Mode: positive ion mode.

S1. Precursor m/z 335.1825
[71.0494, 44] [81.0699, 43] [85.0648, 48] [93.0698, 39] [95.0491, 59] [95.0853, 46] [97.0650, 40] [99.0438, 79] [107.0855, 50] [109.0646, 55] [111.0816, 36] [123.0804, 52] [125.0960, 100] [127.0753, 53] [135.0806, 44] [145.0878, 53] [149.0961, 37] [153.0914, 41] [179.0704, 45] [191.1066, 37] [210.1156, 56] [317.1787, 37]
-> By mass alone: 111.0816 C7H11O+, 107.0855 C8H11+, 95.0853 C7H11+, 93.0698 C7H9+, 81.0699 C6H9+. Elutes at 188 s.

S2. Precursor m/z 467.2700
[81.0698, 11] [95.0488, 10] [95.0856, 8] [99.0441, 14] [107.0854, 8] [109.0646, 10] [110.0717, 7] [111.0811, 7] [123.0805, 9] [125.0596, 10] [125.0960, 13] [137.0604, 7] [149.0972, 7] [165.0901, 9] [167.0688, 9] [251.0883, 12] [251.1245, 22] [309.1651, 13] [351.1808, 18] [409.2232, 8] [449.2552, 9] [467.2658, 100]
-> By mass alone: 149.0972 C10H13O+, 107.0854 C8H11+, 95.0856 C7H11+, 81.0698 C6H9+. Elutes at 188 s.

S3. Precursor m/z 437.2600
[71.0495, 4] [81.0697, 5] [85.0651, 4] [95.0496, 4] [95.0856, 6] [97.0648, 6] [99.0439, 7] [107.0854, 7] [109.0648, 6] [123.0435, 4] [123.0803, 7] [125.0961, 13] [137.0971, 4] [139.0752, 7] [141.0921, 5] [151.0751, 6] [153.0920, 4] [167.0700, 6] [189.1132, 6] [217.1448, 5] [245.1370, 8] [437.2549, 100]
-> By mass alone: 141.0921 C8H13O2+, 137.0971 C9H13O+, 107.0854 C8H11+, 95.0856 C7H11+, 81.0697 C6H9+. Elutes at 189 s.

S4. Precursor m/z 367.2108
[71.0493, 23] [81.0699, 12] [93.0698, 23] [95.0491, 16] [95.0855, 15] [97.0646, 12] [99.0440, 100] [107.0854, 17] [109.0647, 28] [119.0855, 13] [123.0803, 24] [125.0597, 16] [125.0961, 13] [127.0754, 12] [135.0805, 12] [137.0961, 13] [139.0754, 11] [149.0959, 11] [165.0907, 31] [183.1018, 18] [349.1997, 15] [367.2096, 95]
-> C20H31O6+; most likely C20H30O6 as [M+H]+. No structure assigned. A better scan would help confirm this. Elutes at 190 s.
Assigned peaks: 367.2096 C20H31O6+ (precursor); 349.1997 C20H29O5+; 183.1018 C10H15O3+; 165.0907 C10H13O2+; 149.0959 C10H13O+; 139.0754 C8H11O2+; 137.0961 C9H13O+; 127.0754 C7H11O2+; 125.0597 C7H9O2+; 119.0855 C9H11+; 109.0647 C7H9O+; 107.0854 C8H11+; 99.0440 C5H7O2+; 97.0646 C6H9O+; 95.0855 C7H11+; 95.0491 C6H7O+; 93.0698 C7H9+; 81.0699 C6H9+; 71.0493 C4H7O+

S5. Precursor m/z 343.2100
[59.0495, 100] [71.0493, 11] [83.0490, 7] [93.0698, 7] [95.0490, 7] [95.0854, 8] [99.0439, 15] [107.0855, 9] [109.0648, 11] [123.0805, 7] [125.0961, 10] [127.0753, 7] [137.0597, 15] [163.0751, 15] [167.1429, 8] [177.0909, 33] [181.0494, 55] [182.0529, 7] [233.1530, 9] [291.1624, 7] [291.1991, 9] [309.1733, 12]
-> C18H31O6+; most likely C18H30O6 as [M+H]+. No structure assigned. A better scan would help confirm this. Elutes at 192 s.
Assigned peaks: 233.1530 C15H21O2+; 181.0494 C9H9O4+; 177.0909 C11H13O2+; 167.1429 C11H19O+; 163.0751 C10H11O2+; 137.0597 C8H9O2+; 127.0753 C7H11O2+; 109.0648 C7H9O+; 107.0855 C8H11+; 99.0439 C5H7O2+; 95.0854 C7H11+; 95.0490 C6H7O+; 93.0698 C7H9+; 83.0490 C5H7O+; 71.0493 C4H7O+; 59.0495 C3H7O+

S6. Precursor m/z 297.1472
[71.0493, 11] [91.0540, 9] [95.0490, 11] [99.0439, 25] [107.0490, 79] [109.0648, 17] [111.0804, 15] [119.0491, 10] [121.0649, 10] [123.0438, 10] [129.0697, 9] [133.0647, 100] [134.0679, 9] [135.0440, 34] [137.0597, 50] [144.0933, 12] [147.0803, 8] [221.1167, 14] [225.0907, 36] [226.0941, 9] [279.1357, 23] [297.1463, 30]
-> Ion formula C19H21O3+; adduct and structure open. A better scan would help confirm this. Elutes at 192 s.
Assigned peaks: 297.1463 C19H21O3+ (precursor); 279.1357 C19H19O2+; 225.0907 C15H13O2+; 221.1167 C13H17O3+; 147.0803 C10H11O+; 137.0597 C8H9O2+; 135.0440 C8H7O2+; 133.0647 C9H9O+; 129.0697 C10H9+; 123.0438 C7H7O2+; 121.0649 C8H9O+; 119.0491 C8H7O+; 111.0804 C7H11O+; 109.0648 C7H9O+; 107.0490 C7H7O+; 99.0439 C5H7O2+; 95.0490 C6H7O+; 91.0540 C7H7+; 71.0493 C4H7O+

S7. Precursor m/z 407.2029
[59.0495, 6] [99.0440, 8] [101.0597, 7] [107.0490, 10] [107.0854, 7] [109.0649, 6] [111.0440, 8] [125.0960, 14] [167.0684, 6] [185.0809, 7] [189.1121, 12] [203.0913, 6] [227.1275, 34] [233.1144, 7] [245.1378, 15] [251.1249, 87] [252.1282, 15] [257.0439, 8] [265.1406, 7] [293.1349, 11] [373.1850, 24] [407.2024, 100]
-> C20H32NaO7+; most likely C20H32O7 as [M+Na]+. No structure assigned. A better scan would help confirm this. Elutes at 195 s.
Assigned peaks: 407.2024 C20H32NaO7+ (precursor); 293.1349 C14H22NaO5+; 265.1406 C13H22NaO4+; 251.1249 C12H20NaO4+; 233.1144 C12H18NaO3+; 227.1275 C12H19O4+; 203.0913 C9H15O5+; 189.1121 C9H17O4+; 185.0809 C9H13O4+; 167.0684 C7H12NaO3+; 111.0440 C6H7O2+; 109.0649 C7H9O+; 107.0854 C8H11+; 107.0490 C7H7O+; 101.0597 C5H9O2+; 99.0440 C5H7O2+; 59.0495 C3H7O+

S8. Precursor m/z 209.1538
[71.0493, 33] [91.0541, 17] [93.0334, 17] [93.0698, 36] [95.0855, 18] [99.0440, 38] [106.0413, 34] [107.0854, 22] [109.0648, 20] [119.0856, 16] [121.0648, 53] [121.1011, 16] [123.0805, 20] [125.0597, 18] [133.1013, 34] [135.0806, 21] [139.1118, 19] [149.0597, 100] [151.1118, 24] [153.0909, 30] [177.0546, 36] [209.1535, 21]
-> C13H21O2+; most likely C13H20O2 as [M+H]+. No structure assigned. Elutes at 196 s.
Structure candidates for C13H20O2 [M+H]+, most likely first: CC(=O)C=CC12OC1(C)CCCC2(C)C: 0.10; hydroxy-beta-ionone, CC(=O)C=CC1=C(C)CC(O)CC1(C)C: 0.06; other: 0.84
Assigned peaks: 209.1535 C13H21O2+ (precursor); 153.0909 C9H13O2+; 151.1118 C10H15O+; 139.1118 C9H15O+; 133.1013 C10H13+; 125.0597 C7H9O2+; 121.1011 C9H13+; 121.0648 C8H9O+; 119.0856 C9H11+; 109.0648 C7H9O+; 107.0854 C8H11+; 99.0440 C5H7O2+; 95.0855 C7H11+; 93.0698 C7H9+; 93.0334 C6H5O+; 91.0541 C7H7+; 71.0493 C4H7O+

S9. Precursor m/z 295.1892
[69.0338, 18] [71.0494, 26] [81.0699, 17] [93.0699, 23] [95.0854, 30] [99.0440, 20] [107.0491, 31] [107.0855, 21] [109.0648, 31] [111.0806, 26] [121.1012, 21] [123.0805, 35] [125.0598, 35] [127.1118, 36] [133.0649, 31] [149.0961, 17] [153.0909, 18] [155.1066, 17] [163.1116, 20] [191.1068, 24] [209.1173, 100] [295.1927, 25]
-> C17H27O4+; most likely C17H26O4 as [M+H]+. No structure assigned. Elutes at 198 s.
Assigned peaks: 295.1927 C17H27O4+ (precursor); 209.1173 C12H17O3+; 191.1068 C12H15O2+; 163.1116 C11H15O+; 155.1066 C9H15O2+; 153.0909 C9H13O2+; 149.0961 C10H13O+; 133.0649 C9H9O+; 127.1118 C8H15O+; 125.0598 C7H9O2+; 121.1012 C9H13+; 111.0806 C7H11O+; 109.0648 C7H9O+; 107.0855 C8H11+; 107.0491 C7H7O+; 99.0440 C5H7O2+; 95.0854 C7H11+; 93.0699 C7H9+; 81.0699 C6H9+; 71.0494 C4H7O+; 69.0338 C4H5O+

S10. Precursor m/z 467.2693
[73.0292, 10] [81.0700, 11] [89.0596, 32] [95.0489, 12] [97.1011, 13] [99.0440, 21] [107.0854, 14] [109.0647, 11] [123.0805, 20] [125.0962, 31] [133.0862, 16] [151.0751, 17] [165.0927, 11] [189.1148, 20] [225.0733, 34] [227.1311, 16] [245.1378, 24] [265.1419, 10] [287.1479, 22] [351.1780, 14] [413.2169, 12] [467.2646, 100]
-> By mass alone: 107.0854 C8H11+, 97.1011 C7H13+, 89.0596 C4H9O2+, 81.0700 C6H9+, 73.0292 C3H5O2+. Possible markers: 89.0596 (polyethylene glycol unit). Elutes at 199 s.

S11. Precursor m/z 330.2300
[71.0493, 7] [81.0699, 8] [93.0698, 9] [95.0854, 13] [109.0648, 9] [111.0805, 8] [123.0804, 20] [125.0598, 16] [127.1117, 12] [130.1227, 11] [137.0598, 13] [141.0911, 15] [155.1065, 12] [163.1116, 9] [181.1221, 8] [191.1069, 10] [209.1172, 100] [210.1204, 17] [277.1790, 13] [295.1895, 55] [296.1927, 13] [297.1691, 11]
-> C17H32NO5+; most likely C17H28O5 as [M+NH4]+. No structure assigned. Elutes at 200 s.
Assigned peaks: 295.1895 C17H27O4+; 277.1790 C17H25O3+; 181.1221 C11H17O2+; 163.1116 C11H15O+; 155.1065 C9H15O2+; 141.0911 C8H13O2+; 137.0598 C8H9O2+; 127.1117 C8H15O+; 125.0598 C7H9O2+; 111.0805 C7H11O+; 109.0648 C7H9O+; 95.0854 C7H11+; 93.0698 C7H9+; 81.0699 C6H9+; 71.0493 C4H7O+

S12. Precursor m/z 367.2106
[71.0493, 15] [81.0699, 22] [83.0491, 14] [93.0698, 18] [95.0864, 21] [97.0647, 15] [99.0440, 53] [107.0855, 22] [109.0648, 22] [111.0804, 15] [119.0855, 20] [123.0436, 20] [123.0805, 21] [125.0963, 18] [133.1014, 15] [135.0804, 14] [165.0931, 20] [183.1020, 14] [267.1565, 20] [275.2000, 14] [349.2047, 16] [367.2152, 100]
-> By mass alone: 133.1014 C10H13+, 119.0855 C9H11+, 107.0855 C8H11+, 95.0864 C7H11+, 93.0698 C7H9+, 81.0699 C6H9+. Tentative formulas, best first: C20H31O6+ 0.42. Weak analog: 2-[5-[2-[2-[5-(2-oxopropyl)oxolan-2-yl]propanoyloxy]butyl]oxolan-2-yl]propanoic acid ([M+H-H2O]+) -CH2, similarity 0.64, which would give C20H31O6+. Elutes at 201 s.

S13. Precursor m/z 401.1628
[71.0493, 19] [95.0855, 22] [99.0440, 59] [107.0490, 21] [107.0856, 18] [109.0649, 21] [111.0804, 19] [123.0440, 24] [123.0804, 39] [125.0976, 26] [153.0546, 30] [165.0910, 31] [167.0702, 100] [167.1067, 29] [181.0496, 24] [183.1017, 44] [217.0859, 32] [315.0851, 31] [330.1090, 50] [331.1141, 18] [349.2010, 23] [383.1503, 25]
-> Losses from the precursor: H2O to 383.1503. By mass alone: 107.0856 C8H11+, 95.0855 C7H11+. Elutes at 205 s.

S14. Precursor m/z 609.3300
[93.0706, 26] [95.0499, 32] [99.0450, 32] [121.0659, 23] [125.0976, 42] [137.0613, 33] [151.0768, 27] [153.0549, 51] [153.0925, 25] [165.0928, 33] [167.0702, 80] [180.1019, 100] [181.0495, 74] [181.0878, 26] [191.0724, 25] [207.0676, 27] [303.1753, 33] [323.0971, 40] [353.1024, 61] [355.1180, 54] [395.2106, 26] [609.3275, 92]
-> Ion formula probably C33H45N4O7+. A better scan would help confirm this. Elutes at 215 s.
Structure candidates for C33H44N4O7 [M+H]+, most likely first: CCC1=C(C)C(Cc2[nH]c(Cc3[nH]c(CC4NC(=O)C(C)=C4CCO)c(C)c3CCC(=O)O)c(CCC(=O)O)c2C)NC1=O: 0.16; other: 0.84
Assigned peaks: 609.3275 C33H45N4O7+ (precursor); 395.2106 C22H27N4O3+; 355.1180 C20H19O6+; 353.1024 C20H17O6+; 323.0971 C13H15N4O6+; 303.1753 C22H23O+; 180.1019 C10H14NO2+; 167.0702 C9H11O3+; 153.0549 C8H9O3+; 121.0659 C8H9O+; 99.0450 C5H7O2+; 95.0499 C6H7O+; 93.0706 C7H9+

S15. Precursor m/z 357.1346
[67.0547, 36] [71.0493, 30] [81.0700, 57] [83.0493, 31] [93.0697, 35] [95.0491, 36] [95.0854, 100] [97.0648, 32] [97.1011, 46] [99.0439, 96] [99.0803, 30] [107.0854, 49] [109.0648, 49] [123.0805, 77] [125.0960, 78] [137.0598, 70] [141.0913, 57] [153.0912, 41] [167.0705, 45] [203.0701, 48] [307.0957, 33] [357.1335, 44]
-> C20H21O6+; most likely C20H20O6 as [M+H]+. No structure assigned. Elutes at 215 s.
Structure candidates for C20H20O6 [M+H]+, most likely first: Pluviatilol, COc1cc(C2OCC3C(c4ccc5c(c4)OCO5)OCC23)ccc1O: 0.21; Conidendrin, COc1cc(C2c3cc(O)c(OC)cc3CC3C(=O)OCC32)ccc1O: 0.18; Balanophonin, COc1cc(C2Oc3c(OC)cc(C=CC=O)cc3C2CO)ccc1O: 0.09; Pluviatolide, COc1cc(CC2C(=O)OCC2Cc2ccc3c(c2)OCO3)ccc1O: 0.05; Cubebin, OC1OCC(Cc2ccc3c(c2)OCO3)C1Cc1ccc2c(c1)OCO2: 0.04; other: 0.43
Assigned peaks: 357.1335 C20H21O6+ (precursor); 307.0957 C19H15O4+; 203.0701 C12H11O3+; 167.0705 C9H11O3+; 153.0912 C9H13O2+; 141.0913 C8H13O2+; 137.0598 C8H9O2+; 109.0648 C7H9O+; 107.0854 C8H11+; 99.0803 C6H11O+; 99.0439 C5H7O2+; 97.1011 C7H13+; 97.0648 C6H9O+; 95.0854 C7H11+; 95.0491 C6H7O+; 93.0697 C7H9+; 83.0493 C5H7O+; 81.0700 C6H9+; 71.0493 C4H7O+; 67.0547 C5H7+

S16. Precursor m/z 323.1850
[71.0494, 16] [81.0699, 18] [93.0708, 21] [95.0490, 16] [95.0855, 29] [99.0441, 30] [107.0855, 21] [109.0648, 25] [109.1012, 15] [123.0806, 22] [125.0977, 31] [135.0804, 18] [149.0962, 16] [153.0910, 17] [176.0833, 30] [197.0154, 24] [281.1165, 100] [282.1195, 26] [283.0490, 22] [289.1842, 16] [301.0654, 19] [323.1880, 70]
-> Ion formula probably C18H27O5+. Elutes at 215 s.
Assigned peaks: 323.1880 C18H27O5+ (precursor); 153.0910 C9H13O2+; 149.0962 C10H13O+; 109.1012 C8H13+; 109.0648 C7H9O+; 107.0855 C8H11+; 99.0441 C5H7O2+; 95.0855 C7H11+; 95.0490 C6H7O+; 93.0708 C7H9+; 81.0699 C6H9+; 71.0494 C4H7O+

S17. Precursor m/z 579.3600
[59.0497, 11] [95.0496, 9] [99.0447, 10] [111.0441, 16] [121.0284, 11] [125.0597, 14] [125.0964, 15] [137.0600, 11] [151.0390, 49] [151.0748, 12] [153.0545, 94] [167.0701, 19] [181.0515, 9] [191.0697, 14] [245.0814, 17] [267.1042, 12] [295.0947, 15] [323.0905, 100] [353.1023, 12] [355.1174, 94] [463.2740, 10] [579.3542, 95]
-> By mass alone: 99.0447 C5H7O2+, 59.0497 C3H7O+. Elutes at 217 s.

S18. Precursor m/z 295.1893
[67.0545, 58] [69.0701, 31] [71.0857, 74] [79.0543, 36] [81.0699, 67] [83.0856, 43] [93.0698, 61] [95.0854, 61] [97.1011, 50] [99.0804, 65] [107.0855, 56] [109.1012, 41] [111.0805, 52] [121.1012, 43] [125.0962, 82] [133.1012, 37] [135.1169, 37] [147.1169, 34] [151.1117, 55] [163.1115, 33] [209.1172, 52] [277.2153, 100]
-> Ion formula probably C17H27O4+. Elutes at 223 s.
Assigned peaks: 209.1172 C12H17O3+; 163.1115 C11H15O+; 151.1117 C10H15O+; 147.1169 C11H15+; 135.1169 C10H15+; 133.1012 C10H13+; 121.1012 C9H13+; 111.0805 C7H11O+; 109.1012 C8H13+; 107.0855 C8H11+; 99.0804 C6H11O+; 97.1011 C7H13+; 95.0854 C7H11+; 93.0698 C7H9+; 83.0856 C6H11+; 81.0699 C6H9+; 79.0543 C6H7+; 71.0857 C5H11+; 69.0701 C5H9+; 67.0545 C5H7+

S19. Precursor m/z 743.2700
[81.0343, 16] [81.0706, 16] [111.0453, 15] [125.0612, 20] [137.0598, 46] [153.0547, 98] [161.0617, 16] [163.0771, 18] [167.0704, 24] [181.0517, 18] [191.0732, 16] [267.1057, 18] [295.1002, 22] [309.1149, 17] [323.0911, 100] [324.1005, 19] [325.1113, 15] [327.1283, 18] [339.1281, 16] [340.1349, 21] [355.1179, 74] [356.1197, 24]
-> By mass alone: 111.0453 C6H7O2+, 81.0706 C6H9+, 81.0343 C5H5O+. Elutes at 224 s.

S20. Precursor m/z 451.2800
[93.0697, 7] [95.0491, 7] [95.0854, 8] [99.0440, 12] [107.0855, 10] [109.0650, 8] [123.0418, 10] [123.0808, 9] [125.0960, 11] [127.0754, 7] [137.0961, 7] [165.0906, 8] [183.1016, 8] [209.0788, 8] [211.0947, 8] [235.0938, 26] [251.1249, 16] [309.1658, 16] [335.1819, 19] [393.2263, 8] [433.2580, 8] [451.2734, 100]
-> By mass alone: 107.0855 C8H11+, 95.0854 C7H11+, 93.0697 C7H9+. Elutes at 225 s.

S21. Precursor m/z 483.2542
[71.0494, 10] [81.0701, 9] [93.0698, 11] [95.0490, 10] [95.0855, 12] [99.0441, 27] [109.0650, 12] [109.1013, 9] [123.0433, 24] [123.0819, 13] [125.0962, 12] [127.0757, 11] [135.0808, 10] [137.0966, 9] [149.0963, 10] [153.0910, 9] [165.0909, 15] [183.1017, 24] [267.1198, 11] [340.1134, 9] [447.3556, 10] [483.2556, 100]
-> By mass alone: 109.1013 C8H13+, 95.0855 C7H11+, 93.0698 C7H9+, 81.0701 C6H9+. Elutes at 226 s.

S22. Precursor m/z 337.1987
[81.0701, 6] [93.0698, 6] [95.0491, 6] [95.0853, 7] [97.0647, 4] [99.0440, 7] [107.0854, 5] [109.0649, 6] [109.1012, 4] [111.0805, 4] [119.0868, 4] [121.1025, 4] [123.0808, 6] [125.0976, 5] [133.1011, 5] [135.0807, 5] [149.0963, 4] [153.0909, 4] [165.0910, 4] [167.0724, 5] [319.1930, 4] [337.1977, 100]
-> Ion formula probably C19H29O5+. This spectrum alone may not be enough to confirm it. Elutes at 227 s.
Assigned peaks: 337.1977 C19H29O5+ (precursor); 165.0910 C10H13O2+; 153.0909 C9H13O2+; 149.0963 C10H13O+; 133.1011 C10H13+; 119.0868 C9H11+; 111.0805 C7H11O+; 109.1012 C8H13+; 109.0649 C7H9O+; 107.0854 C8H11+; 99.0440 C5H7O2+; 97.0647 C6H9O+; 95.0853 C7H11+; 95.0491 C6H7O+; 93.0698 C7H9+; 81.0701 C6H9+

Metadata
Organism or sample type: Homo sapiens
Acquired on: Q Exactive
Preparation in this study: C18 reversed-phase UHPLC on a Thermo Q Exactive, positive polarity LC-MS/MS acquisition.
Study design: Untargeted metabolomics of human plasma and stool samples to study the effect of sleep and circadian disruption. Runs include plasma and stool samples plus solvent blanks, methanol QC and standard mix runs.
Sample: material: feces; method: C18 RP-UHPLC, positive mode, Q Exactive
Study: ONR HumanStudy
MassIVE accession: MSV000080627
